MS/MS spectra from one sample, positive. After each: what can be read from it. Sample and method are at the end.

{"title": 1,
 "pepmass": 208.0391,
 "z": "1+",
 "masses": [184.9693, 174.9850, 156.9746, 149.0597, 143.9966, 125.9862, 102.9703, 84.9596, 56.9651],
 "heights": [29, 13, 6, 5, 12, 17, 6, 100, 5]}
Likely calcium adduct ion: CaC7H10N3O2+. Retention time: 138 s.

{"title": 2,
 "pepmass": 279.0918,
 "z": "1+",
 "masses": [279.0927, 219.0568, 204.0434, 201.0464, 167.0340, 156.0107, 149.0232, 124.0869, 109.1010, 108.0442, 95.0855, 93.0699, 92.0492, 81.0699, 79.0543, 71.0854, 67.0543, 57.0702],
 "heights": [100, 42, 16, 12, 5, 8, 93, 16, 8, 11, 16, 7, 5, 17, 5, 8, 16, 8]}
Best ion formula, uncertain: C18H16OP+. Retention time: 140 s.

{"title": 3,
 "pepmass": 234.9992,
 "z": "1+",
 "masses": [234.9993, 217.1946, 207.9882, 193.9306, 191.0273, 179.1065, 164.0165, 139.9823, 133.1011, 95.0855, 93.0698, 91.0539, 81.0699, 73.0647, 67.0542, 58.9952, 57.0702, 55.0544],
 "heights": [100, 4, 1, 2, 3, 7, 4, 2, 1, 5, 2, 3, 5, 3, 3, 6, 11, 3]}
C10H7N2OS2+; most likely C10H6N2OS2 as [M+H]+. No structure assigned. Retention time: 140 s.

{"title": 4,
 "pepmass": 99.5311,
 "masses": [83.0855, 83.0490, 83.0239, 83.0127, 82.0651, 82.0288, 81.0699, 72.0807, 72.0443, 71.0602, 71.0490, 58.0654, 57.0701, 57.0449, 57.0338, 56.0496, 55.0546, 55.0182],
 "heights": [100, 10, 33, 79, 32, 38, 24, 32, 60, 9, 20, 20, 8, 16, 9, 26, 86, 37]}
No confident match or formula. Retention time: 140 s.

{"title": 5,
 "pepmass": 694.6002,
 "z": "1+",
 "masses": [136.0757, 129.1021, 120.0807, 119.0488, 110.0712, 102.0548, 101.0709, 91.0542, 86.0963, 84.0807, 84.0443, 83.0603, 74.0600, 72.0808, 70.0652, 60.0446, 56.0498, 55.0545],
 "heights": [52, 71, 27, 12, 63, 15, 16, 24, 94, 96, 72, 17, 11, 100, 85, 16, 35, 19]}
Small ions: 136.0757 C8H10NO+, 129.1021 C6H13N2O+, 120.0807 C8H10N+, 110.0712 C5H8N3+, 102.0548 C4H8NO2+, 101.0709 C4H9N2O+, 91.0542 C7H7+, 86.0963 C5H12N+, 84.0807 C5H10N+, 84.0443 C4H6NO+, 83.0603 C4H7N2+, 74.0600 C3H8NO+, 72.0808 C4H10N+, 70.0652 C4H8N+, 60.0446 C2H6NO+, 56.0498 C3H6N+, 55.0545 C4H7+. Often a marker: 136.0757 (tyrosine immonium), 120.0807 (phenylalanine immonium), 110.0712 (histidine immonium); isomers are possible. Tentative formulas, best first: C41H81N3O3P+ (score 0.14, explains 100%). Retention time: 140 s.

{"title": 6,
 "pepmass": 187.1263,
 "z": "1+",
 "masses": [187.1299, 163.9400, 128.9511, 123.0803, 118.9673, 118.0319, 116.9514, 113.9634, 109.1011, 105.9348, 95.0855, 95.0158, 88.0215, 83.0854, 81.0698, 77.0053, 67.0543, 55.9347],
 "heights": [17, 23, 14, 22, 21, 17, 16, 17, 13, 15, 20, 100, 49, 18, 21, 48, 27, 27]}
Best ion formula, uncertain: C9H19N2S+. This spectrum alone may not be enough to confirm it. Much of the strong signal is not assigned to this ion. Retention time: 144 s.

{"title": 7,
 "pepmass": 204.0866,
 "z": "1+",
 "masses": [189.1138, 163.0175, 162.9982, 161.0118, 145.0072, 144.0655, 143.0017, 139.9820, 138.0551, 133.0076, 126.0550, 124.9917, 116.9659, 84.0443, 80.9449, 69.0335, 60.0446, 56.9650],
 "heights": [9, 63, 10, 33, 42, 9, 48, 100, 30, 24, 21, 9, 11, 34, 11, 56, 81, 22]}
Composition C8H14NO5+; not identified further. Much of the strong signal is not assigned to this ion. Retention time: 146 s.

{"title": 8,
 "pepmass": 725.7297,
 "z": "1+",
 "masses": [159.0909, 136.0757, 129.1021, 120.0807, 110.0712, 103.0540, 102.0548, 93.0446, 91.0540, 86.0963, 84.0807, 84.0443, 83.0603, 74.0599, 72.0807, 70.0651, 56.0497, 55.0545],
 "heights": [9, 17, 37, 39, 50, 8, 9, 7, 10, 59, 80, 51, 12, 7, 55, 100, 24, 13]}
Small ions: 136.0757 C8H10NO+, 129.1021 C6H13N2O+, 120.0807 C8H10N+, 110.0712 C5H8N3+, 103.0540 C8H7+, 102.0548 C4H8NO2+, 93.0446 C5H5N2+, 91.0540 C7H7+, 86.0963 C5H12N+, 84.0807 C5H10N+, 84.0443 C4H6NO+, 83.0603 C4H7N2+, 74.0599 C3H8NO+, 72.0807 C4H10N+, 70.0651 C4H8N+, 56.0497 C3H6N+, 55.0545 C4H7+. Often a marker: 136.0757 (tyrosine immonium), 120.0807 (phenylalanine immonium), 110.0712 (histidine immonium); isomers are possible. Retention time: 146 s.

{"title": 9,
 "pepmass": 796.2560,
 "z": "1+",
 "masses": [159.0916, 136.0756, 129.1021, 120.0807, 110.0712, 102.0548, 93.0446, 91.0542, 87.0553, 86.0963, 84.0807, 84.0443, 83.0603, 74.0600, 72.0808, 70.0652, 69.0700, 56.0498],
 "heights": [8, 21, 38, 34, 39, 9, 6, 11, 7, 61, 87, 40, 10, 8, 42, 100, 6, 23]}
Small ions: 159.0916 C10H11N2+, 136.0756 C8H10NO+, 129.1021 C6H13N2O+, 120.0807 C8H10N+, 110.0712 C5H8N3+, 102.0548 C4H8NO2+, 93.0446 C5H5N2+, 91.0542 C7H7+, 87.0553 C3H7N2O+, 86.0963 C5H12N+, 84.0807 C5H10N+, 84.0443 C4H6NO+, 83.0603 C4H7N2+, 74.0600 C3H8NO+, 72.0808 C4H10N+, 70.0652 C4H8N+, 69.0700 C5H9+, 56.0498 C3H6N+. Often a marker: 136.0756 (tyrosine immonium), 120.0807 (phenylalanine immonium), 110.0712 (histidine immonium); isomers are possible. Retention time: 148 s.

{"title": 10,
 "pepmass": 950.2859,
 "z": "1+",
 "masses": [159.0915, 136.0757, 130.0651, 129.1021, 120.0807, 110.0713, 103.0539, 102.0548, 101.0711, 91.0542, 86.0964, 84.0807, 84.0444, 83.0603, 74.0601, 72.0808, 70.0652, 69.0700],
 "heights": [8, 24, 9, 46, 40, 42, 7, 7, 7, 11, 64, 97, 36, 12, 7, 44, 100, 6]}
Small ions: 159.0915 C10H11N2+, 136.0757 C8H10NO+, 130.0651 C9H8N+, 129.1021 C6H13N2O+, 120.0807 C8H10N+, 110.0713 C5H8N3+, 103.0539 C8H7+, 102.0548 C4H8NO2+, 101.0711 C4H9N2O+, 91.0542 C7H7+, 86.0964 C5H12N+, 84.0807 C5H10N+, 84.0444 C4H6NO+, 83.0603 C4H7N2+, 74.0601 C3H8NO+, 72.0808 C4H10N+, 70.0652 C4H8N+, 69.0700 C5H9+. Often a marker: 136.0757 (tyrosine immonium), 120.0807 (phenylalanine immonium), 110.0713 (histidine immonium); isomers are possible. Retention time: 149 s.

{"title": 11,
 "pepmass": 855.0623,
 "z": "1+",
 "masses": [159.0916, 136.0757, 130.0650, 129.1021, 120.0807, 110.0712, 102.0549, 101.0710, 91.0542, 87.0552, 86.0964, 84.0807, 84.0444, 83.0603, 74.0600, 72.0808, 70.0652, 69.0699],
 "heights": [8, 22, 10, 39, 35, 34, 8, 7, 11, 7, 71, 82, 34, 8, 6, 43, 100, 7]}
Small ions: 159.0916 C10H11N2+, 136.0757 C8H10NO+, 130.0650 C9H8N+, 129.1021 C6H13N2O+, 120.0807 C8H10N+, 110.0712 C5H8N3+, 102.0549 C4H8NO2+, 101.0710 C4H9N2O+, 91.0542 C7H7+, 87.0552 C3H7N2O+, 86.0964 C5H12N+, 84.0807 C5H10N+, 84.0444 C4H6NO+, 83.0603 C4H7N2+, 74.0600 C3H8NO+, 72.0808 C4H10N+, 70.0652 C4H8N+, 69.0699 C5H9+. Often a marker: 136.0757 (tyrosine immonium), 120.0807 (phenylalanine immonium), 110.0712 (histidine immonium); isomers are possible. Retention time: 151 s.

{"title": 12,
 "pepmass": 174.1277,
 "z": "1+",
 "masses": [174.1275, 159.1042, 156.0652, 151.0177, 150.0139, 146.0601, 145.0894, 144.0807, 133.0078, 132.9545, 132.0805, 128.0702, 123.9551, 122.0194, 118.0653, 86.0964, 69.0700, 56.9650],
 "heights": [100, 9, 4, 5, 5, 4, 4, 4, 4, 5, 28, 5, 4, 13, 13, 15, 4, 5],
 "annotation": ["C12H16N+ (precursor)", "C11H13N+•", "", "", "", "", "C10H11N+•", "C10H10N+ (C2H6 lost)", "", "", "C9H10N+ (C3H6 lost)", "", "", "", "C8H8N+ (C4H8 lost)", "C5H12N+ (C7H4 lost)", "C5H9+", ""]}
C12H16N+; most likely C12H15N as [M+H]+. No structure assigned. Retention time: 151 s.
Chance of each structure for C12H15N [M+H]+: 23% 2,2,4-Trimethyl-1,2-dihydroquinoline, CC1=CC(C)(C)Nc2ccccc21; 77% something else

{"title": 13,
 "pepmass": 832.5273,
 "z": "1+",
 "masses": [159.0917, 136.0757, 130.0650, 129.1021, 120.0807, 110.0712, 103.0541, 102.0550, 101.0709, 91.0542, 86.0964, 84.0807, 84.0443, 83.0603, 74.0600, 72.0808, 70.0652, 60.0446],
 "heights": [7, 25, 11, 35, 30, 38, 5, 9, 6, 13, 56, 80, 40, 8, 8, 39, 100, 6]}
Small ions: 159.0917 C10H11N2+, 136.0757 C8H10NO+, 130.0650 C9H8N+, 129.1021 C6H13N2O+, 120.0807 C8H10N+, 110.0712 C5H8N3+, 103.0541 C8H7+, 102.0550 C4H8NO2+, 101.0709 C4H9N2O+, 91.0542 C7H7+, 86.0964 C5H12N+, 84.0807 C5H10N+, 84.0443 C4H6NO+, 83.0603 C4H7N2+, 74.0600 C3H8NO+, 72.0808 C4H10N+, 70.0652 C4H8N+, 60.0446 C2H6NO+. Often a marker: 136.0757 (tyrosine immonium), 120.0807 (phenylalanine immonium), 110.0712 (histidine immonium); isomers are possible. Retention time: 152 s.

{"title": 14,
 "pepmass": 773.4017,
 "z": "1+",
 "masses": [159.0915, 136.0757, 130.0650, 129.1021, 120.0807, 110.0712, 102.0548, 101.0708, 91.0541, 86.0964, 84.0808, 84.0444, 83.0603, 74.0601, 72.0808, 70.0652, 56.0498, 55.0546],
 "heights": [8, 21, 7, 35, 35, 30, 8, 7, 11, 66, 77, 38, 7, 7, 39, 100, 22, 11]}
Small ions: 159.0915 C10H11N2+, 136.0757 C8H10NO+, 130.0650 C9H8N+, 129.1021 C6H13N2O+, 120.0807 C8H10N+, 110.0712 C5H8N3+, 102.0548 C4H8NO2+, 101.0708 C4H9N2O+, 91.0541 C7H7+, 86.0964 C5H12N+, 84.0808 C5H10N+, 84.0444 C4H6NO+, 83.0603 C4H7N2+, 74.0601 C3H8NO+, 72.0808 C4H10N+, 70.0652 C4H8N+, 56.0498 C3H6N+, 55.0546 C4H7+. Often a marker: 136.0757 (tyrosine immonium), 120.0807 (phenylalanine immonium), 110.0712 (histidine immonium); isomers are possible. Retention time: 154 s.

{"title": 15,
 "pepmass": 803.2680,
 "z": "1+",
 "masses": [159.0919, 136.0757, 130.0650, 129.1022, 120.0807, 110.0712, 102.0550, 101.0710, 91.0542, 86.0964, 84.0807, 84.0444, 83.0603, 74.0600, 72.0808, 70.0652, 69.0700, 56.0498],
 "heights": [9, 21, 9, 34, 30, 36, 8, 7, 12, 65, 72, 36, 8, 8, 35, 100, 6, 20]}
Small ions: 159.0919 C10H11N2+, 136.0757 C8H10NO+, 130.0650 C9H8N+, 129.1022 C6H13N2O+, 120.0807 C8H10N+, 110.0712 C5H8N3+, 102.0550 C4H8NO2+, 101.0710 C4H9N2O+, 91.0542 C7H7+, 86.0964 C5H12N+, 84.0807 C5H10N+, 84.0444 C4H6NO+, 83.0603 C4H7N2+, 74.0600 C3H8NO+, 72.0808 C4H10N+, 70.0652 C4H8N+, 69.0700 C5H9+, 56.0498 C3H6N+. Often a marker: 136.0757 (tyrosine immonium), 120.0807 (phenylalanine immonium), 110.0712 (histidine immonium); isomers are possible. Retention time: 155 s.

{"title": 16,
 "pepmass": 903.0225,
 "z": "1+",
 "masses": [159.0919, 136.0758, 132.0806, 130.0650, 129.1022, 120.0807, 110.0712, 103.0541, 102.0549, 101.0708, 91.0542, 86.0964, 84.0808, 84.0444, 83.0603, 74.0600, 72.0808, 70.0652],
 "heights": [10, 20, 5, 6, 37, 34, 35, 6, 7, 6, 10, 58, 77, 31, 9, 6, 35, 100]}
Small ions: 159.0919 C10H11N2+, 136.0758 C8H10NO+, 132.0806 C9H10N+, 130.0650 C9H8N+, 129.1022 C6H13N2O+, 120.0807 C8H10N+, 110.0712 C5H8N3+, 103.0541 C8H7+, 102.0549 C4H8NO2+, 101.0708 C4H9N2O+, 91.0542 C7H7+, 86.0964 C5H12N+, 84.0808 C5H10N+, 84.0444 C4H6NO+, 83.0603 C4H7N2+, 74.0600 C3H8NO+, 72.0808 C4H10N+, 70.0652 C4H8N+. Often a marker: 136.0758 (tyrosine immonium), 120.0807 (phenylalanine immonium), 110.0712 (histidine immonium); isomers are possible. Retention time: 157 s.

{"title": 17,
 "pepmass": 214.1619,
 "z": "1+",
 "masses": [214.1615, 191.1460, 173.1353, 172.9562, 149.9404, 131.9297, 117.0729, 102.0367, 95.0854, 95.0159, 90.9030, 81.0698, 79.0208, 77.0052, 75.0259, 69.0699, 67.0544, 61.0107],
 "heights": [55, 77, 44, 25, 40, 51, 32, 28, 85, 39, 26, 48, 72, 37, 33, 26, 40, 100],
 "annotation": ["C12H24NS+ (precursor)", "", "C10H21S+ (C2H3N lost)", "", "", "", "C6H13S+ (C6H11N lost)", "C4H8NS+", "C7H11+", "", "", "C6H9+", "", "", "C3H7S+", "C5H9+", "C5H7+", "C2H5S+"]}
Best ion formula, uncertain: C12H24NS+. This spectrum alone may not be enough to confirm it. Retention time: 163 s.

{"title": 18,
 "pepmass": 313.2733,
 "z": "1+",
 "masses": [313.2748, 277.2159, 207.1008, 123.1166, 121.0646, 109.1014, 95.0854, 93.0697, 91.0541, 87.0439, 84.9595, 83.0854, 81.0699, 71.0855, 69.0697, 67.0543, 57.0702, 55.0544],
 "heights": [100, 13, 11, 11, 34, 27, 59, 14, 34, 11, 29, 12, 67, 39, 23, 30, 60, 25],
 "annotation": ["C19H37O3+ (precursor)", "", "", "C9H15+", "C8H9O+", "C8H13+", "C7H11+", "C7H9+", "C7H7+", "C4H7O2+", "", "C6H11+", "C6H9+", "C5H11+", "C5H9+", "C5H7+", "C4H9+", "C4H7+"]}
Tentatively the lipid MG 16:0 (C19H38O4, [M+H-H2O]+). Retention time: 163 s.

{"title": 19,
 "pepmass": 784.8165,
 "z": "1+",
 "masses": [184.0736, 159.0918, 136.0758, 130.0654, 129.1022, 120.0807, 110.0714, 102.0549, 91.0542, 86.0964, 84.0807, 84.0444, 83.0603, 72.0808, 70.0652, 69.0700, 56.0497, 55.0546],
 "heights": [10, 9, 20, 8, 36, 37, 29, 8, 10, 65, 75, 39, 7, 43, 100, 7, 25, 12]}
Small ions: 159.0918 C10H11N2+, 136.0758 C8H10NO+, 130.0654 C9H8N+, 129.1022 C6H13N2O+, 120.0807 C8H10N+, 110.0714 C5H8N3+, 102.0549 C4H8NO2+, 91.0542 C7H7+, 86.0964 C5H12N+, 84.0807 C5H10N+, 84.0444 C4H6NO+, 83.0603 C4H7N2+, 72.0808 C4H10N+, 70.0652 C4H8N+, 69.0700 C5H9+, 56.0497 C3H6N+, 55.0546 C4H7+. Often a marker: 136.0758 (tyrosine immonium), 120.0807 (phenylalanine immonium), 110.0714 (histidine immonium); isomers are possible. Retention time: 164 s.

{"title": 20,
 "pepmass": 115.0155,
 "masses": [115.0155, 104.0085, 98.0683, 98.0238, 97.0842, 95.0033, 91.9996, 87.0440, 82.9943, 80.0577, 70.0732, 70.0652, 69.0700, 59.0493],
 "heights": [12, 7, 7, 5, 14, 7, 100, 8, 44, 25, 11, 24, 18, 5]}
Unknown. Retention time: 166 s.

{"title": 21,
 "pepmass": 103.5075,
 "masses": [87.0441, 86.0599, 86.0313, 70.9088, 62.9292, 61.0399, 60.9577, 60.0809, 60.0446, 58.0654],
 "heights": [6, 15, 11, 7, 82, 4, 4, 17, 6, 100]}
No confident match or formula. Retention time: 166 s.

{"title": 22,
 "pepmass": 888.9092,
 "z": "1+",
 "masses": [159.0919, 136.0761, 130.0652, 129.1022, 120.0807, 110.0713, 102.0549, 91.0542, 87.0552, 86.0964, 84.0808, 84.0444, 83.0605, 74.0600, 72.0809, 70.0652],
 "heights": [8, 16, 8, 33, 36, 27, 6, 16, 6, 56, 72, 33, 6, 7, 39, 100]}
Small ions: 159.0919 C10H11N2+, 136.0761 C8H10NO+, 130.0652 C9H8N+, 129.1022 C6H13N2O+, 120.0807 C8H10N+, 110.0713 C5H8N3+, 102.0549 C4H8NO2+, 91.0542 C7H7+, 87.0552 C3H7N2O+, 86.0964 C5H12N+, 84.0808 C5H10N+, 84.0444 C4H6NO+, 83.0605 C4H7N2+, 74.0600 C3H8NO+, 72.0809 C4H10N+, 70.0652 C4H8N+. Often a marker: 136.0761 (tyrosine immonium), 120.0807 (phenylalanine immonium), 110.0713 (histidine immonium); isomers are possible. Retention time: 167 s.

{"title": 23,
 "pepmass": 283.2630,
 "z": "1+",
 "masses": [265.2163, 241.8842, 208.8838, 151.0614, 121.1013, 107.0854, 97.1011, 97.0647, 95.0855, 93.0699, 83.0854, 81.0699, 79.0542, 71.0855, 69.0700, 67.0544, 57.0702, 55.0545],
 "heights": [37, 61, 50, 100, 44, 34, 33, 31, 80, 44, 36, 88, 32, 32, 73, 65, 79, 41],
 "annotation": ["", "", "", "", "C9H13+", "C8H11+", "C7H13+", "C6H9O+", "C7H11+", "C7H9+", "C6H11+", "C6H9+", "C6H7+", "C5H11+", "C5H9+", "C5H7+", "C4H9+", "C4H7+"]}
Composition C18H35O2+; not identified further. Retention time: 167 s.

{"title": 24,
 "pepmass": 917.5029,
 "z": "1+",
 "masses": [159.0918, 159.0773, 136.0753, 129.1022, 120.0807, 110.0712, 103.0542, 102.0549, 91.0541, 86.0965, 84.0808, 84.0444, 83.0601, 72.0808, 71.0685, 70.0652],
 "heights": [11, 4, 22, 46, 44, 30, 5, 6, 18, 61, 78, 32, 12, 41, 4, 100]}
Small ions: 159.0918 C10H11N2+, 136.0753 C8H10NO+, 129.1022 C6H13N2O+, 120.0807 C8H10N+, 110.0712 C5H8N3+, 103.0542 C8H7+, 102.0549 C4H8NO2+, 91.0541 C7H7+, 86.0965 C5H12N+, 84.0808 C5H10N+, 84.0444 C4H6NO+, 83.0601 C4H7N2+, 72.0808 C4H10N+, 70.0652 C4H8N+. Often a marker: 136.0753 (tyrosine immonium), 120.0807 (phenylalanine immonium), 110.0712 (histidine immonium); isomers are possible. Retention time: 169 s.

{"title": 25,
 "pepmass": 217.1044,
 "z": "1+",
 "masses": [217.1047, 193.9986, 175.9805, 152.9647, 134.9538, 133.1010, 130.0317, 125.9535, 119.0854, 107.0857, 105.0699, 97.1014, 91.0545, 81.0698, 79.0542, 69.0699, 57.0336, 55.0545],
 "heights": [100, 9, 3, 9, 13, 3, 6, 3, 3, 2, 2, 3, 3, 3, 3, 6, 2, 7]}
Small ions: 133.1010 C10H13+, 119.0854 C9H11+, 107.0857 C8H11+, 105.0699 C8H9+, 91.0545 C7H7+, 81.0698 C6H9+, 79.0542 C6H7+, 55.0545 C4H7+. Often a marker: 91.0545 (benzyl or tropylium); isomers are possible. Retention time: 173 s.

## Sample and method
Acquired on: Q Exactive
Study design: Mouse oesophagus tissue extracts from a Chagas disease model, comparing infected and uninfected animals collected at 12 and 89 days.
Run details: method: Q Exactive, positive mode, ddMS2; run type: blank
Project: Mice GIMap Oesophagus Positive
